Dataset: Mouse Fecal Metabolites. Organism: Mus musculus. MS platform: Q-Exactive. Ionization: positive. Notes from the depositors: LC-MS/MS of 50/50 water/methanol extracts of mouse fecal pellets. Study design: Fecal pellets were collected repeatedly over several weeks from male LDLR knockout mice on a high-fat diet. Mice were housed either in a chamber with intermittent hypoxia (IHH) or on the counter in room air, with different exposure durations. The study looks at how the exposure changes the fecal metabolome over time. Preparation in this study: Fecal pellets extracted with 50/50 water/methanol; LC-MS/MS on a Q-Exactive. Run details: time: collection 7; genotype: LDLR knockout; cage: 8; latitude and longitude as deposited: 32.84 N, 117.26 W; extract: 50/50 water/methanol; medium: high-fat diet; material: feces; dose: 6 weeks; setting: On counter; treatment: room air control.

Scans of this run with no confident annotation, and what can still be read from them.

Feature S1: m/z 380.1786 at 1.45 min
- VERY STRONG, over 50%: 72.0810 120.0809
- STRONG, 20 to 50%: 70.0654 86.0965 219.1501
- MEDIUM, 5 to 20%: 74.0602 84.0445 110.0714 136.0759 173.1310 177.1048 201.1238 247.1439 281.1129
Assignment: Likely Val-Phe-Asp, CC(C)C(N)C(=O)NC(Cc1ccccc1)C(=O)NC(CC(=O)O)C(=O)O or a close isomer (C18H25N3O6, [M+H]+). Class: Polypeptides. Confidence 0.71.
Possible structures for C18H25N3O6 [M+H]+ (probability): Val-Phe-Asp, CC(C)C(N)C(=O)NC(Cc1ccccc1)C(=O)NC(CC(=O)O)C(=O)O: 0.71; not listed: 0.29
Fragment ions: 70.0654 C4H8N+; 72.0810 C4H10N+; 74.0602 C3H8NO+; 84.0445 C4H6NO+; 86.0965 C5H12N+; 110.0714 C5H8N3+; 120.0809 C8H10N+; 136.0759 C8H10NO+; 201.1238 C9H17N2O3+; 219.1501 C13H19N2O+; 247.1439 C14H19N2O2+; 281.1129 C13H17N2O5+

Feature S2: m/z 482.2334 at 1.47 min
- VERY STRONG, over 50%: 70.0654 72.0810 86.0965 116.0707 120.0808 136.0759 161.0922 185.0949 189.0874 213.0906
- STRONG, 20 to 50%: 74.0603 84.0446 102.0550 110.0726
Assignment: Fragments with one fitting formula: 120.0808 C8H10N+, 116.0707 C5H10NO2+, 102.0550 C4H8NO2+, 86.0965 C5H12N+, 84.0446 C4H6NO+, 74.0603 C3H8NO+, 72.0810 C4H10N+, 70.0654 C4H8N+. Ranked ion formulas (unconfirmed): C19H36N3O11+ (score 0.11, explains 96%).

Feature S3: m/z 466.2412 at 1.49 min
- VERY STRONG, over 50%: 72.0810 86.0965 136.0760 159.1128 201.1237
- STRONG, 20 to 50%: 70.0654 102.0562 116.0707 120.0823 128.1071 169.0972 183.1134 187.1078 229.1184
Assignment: Fragments with one fitting formula: 116.0707 C5H10NO2+, 102.0562 C4H8NO2+, 86.0965 C5H12N+, 72.0810 C4H10N+, 70.0654 C4H8N+.
